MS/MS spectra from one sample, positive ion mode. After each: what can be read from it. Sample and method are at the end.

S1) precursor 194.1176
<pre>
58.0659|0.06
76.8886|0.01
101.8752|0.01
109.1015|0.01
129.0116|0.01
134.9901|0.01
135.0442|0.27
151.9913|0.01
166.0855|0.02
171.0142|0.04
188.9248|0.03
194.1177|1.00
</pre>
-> Likely formula C11H16NO2 ([M]+, ion C11H16NO2+). Confidence 0.74. Observed at 0.4 min.
Peak formulas, by exact mass: 194.1177 = precursor; 135.0442 = C8H7O2+ (loss of C3H9N); 109.1015 = C8H13+ (loss of C3H3NO2); 58.0659 = C3H8N+
Possible structures for C11H16NO2 [M]+ (probability): 0.48 (4-carboxyphenyl)methyl-trimethylazanium, C[N+](C)(C)Cc1ccc(C(=O)O)cc1; 0.03 (3-carboxyphenyl)methyl-trimethylazanium, C[N+](C)(C)Cc1cccc(C(=O)O)c1; 0.49 something else

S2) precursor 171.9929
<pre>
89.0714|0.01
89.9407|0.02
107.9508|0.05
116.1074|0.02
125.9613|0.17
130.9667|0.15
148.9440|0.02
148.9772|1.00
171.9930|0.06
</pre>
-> Reads as inorganic or metal-containing ion. Confidence 0.80. Observed at 0.4 min.

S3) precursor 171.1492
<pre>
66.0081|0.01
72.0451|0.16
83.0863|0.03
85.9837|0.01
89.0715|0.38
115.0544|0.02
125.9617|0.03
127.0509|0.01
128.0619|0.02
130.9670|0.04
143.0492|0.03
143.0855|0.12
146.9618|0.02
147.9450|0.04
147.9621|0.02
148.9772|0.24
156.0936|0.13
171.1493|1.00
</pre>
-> [M+H]+ of C9H18N2O; best candidate, uncertain: 3-Cyclohexyl-1,1-dimethylurea, CN(C)C(=O)NC1CCCCC1. Confidence 0.56. Observed at 0.4 min.
Peak formulas, by exact mass: 171.1493 = precursor; 89.0715 = C3H9N2O+ (loss of C6H10); 83.0863 = C6H11+ (loss of C3H8N2O); 72.0451 = C3H6NO+ (loss of C6H13N)
Possible structures for C9H18N2O [M+H]+ (probability): 0.56 3-Cyclohexyl-1,1-dimethylurea, CN(C)C(=O)NC1CCCCC1; 0.44 something else

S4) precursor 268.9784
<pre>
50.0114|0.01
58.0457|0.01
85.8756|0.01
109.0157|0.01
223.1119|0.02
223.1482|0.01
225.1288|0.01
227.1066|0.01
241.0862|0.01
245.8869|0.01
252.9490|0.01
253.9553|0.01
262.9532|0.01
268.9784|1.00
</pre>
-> Reads as inorganic or metal-containing ion. This scan alone may not settle the call. Confidence 0.78. Observed at 0.3 min.

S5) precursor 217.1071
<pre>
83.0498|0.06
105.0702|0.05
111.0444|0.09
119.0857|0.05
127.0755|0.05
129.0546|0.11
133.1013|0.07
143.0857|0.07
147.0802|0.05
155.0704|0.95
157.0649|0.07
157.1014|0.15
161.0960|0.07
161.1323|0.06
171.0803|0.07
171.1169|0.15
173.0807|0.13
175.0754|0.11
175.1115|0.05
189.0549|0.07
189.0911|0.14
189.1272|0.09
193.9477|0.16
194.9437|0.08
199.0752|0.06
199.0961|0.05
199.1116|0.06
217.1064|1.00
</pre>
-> Likely formula C10H16O5 ([M+H]+, ion C10H17O5+). Confidence 0.73. Observed at 0.3 min.
Peak formulas, by exact mass: 217.1064 = precursor; 173.0807 = C8H13O4+ (loss of C2H4O); 155.0704 = C8H11O3+ (loss of C2H6O2); 129.0546 = C6H9O3+ (loss of C4H8O2); 127.0755 = C7H11O2+ (loss of C3H6O3); 119.0857 = C9H11+ (loss of CH6O5); 111.0444 = C6H7O2+; 105.0702 = C8H9+; 83.0498 = C5H7O+
Possible structures (probability): 0.30 Lactone G (AA-DEG), O=C1CCCCC(=O)OCCOCCO1 as [M+H]+; 0.06 bis(2-hydroxyethyl) hexanedioate, O=C(CCCCC(=O)OCCO)OCCO as [M+H-H2O]+; 0.64 something else

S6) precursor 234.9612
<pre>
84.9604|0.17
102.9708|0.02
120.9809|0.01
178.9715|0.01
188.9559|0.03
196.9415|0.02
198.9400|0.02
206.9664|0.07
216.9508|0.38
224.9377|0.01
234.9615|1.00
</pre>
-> Reads as inorganic or metal-containing ion. Confidence 0.80. Observed at 0.7 min.

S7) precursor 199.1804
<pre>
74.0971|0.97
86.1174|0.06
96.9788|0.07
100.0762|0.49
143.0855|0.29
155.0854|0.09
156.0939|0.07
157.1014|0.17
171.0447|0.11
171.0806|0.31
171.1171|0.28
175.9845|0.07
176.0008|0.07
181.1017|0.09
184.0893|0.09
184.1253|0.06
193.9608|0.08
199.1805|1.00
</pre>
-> Likely formula C11H22N2O ([M+H]+, ion C11H23N2O+). Class: Organic carbonic acids and derivatives. Confidence 0.83. Observed at 0.1 min.
Peak formulas, by exact mass: 199.1805 = precursor; 100.0762 = C5H10NO+ (loss of C6H13N); 74.0971 = C4H12N+
Possible structures for C11H22N2O [M+H]+ (probability): 0.10 3-cyclohexyl-1,1-diethylurea, CCN(CC)C(=O)NC1CCCCC1; 0.90 something else

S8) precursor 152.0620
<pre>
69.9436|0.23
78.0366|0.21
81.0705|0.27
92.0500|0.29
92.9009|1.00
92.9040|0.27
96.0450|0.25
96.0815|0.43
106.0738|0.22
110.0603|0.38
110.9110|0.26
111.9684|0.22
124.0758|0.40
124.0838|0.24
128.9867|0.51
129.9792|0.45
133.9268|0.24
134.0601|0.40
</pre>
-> Formula: undetermined. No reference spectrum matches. Observed at 0.1 min.

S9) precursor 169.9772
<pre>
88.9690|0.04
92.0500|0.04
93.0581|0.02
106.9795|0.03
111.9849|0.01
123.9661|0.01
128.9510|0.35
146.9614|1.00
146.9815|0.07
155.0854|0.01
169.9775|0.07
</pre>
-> Reads as inorganic or metal-containing ion. Confidence 0.80. Observed at 0.3 min.

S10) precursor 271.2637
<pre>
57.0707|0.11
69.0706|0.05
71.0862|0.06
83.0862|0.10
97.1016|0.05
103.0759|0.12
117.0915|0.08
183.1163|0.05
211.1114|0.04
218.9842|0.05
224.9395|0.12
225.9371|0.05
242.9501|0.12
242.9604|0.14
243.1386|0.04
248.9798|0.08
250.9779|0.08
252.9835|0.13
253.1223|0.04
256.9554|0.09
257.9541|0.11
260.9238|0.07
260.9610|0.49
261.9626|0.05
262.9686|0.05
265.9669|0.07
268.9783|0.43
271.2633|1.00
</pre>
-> Best ion formula, uncertain: C17H35O2+. Observed at 0.7 min.

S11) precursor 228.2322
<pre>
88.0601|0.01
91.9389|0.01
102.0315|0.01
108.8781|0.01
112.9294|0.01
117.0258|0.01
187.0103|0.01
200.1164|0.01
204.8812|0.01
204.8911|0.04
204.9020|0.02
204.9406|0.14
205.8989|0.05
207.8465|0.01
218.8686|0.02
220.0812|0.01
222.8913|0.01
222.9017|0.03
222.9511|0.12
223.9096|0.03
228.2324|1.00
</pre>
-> Reads as inorganic or metal-containing ion. Confidence 0.80. Observed at 0.3 min.

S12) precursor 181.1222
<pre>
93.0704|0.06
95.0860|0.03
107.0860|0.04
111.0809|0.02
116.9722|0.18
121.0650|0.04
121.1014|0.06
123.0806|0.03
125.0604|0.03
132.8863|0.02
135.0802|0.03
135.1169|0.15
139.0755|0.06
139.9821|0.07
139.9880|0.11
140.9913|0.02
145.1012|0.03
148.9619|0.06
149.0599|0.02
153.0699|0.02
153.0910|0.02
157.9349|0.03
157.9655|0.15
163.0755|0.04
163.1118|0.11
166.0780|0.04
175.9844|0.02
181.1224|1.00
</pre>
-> Likely formula C11H16O2 ([M+H]+, ion C11H17O2+). Observed at 0.1 min.

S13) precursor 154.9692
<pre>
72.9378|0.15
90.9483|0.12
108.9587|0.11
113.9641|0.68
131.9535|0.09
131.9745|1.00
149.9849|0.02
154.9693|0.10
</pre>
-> Reads as inorganic or metal-containing ion. Confidence 0.80. Observed at 0.5 min.

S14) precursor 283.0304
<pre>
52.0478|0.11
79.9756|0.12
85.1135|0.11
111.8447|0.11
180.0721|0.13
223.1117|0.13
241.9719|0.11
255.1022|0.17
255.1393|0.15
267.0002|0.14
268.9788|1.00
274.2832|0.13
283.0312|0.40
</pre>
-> Reads as inorganic or metal-containing ion. This scan alone may not settle the call. Confidence 0.78. Observed at 0.6 min.

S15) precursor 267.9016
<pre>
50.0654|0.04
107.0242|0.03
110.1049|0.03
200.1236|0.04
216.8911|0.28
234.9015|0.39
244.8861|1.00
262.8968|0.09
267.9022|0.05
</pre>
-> Reads as inorganic or metal-containing ion. Confidence 0.80. Observed at 0.1 min.

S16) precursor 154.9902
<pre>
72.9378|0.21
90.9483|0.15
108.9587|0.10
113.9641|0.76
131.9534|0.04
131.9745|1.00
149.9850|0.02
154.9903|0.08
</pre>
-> Reads as inorganic or metal-containing ion. Confidence 0.80. Observed at 0.1 min.

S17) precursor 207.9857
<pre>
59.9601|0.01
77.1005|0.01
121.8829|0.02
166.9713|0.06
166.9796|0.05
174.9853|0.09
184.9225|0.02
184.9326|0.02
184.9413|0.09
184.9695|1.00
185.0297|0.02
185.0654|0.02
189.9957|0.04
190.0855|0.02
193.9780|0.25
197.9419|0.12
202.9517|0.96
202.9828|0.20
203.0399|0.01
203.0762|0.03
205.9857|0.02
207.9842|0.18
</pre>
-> Reads as inorganic or metal-containing ion. Confidence 0.80. Observed at 0.7 min.

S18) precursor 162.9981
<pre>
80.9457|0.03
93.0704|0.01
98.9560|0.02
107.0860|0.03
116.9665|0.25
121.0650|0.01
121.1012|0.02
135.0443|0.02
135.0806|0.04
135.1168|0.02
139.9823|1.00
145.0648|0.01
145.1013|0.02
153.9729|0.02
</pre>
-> Reads as inorganic or metal-containing ion. Confidence 0.80. Observed at 0.4 min.

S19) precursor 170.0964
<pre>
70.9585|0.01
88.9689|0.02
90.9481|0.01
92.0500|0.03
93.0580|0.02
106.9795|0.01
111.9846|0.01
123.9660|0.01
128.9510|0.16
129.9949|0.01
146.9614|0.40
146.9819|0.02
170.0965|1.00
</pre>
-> Best ion formula, uncertain: C12H12N+. Observed at 0.5 min.

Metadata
Listed for the study as a whole: Synechococcus, environmental samples
Acquired on: Orbitrap QExactive HF
Preparation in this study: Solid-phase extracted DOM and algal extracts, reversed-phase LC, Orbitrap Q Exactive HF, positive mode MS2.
Material: marine DOM
Title: DOM Interlab-LCMS 2021 - lab15
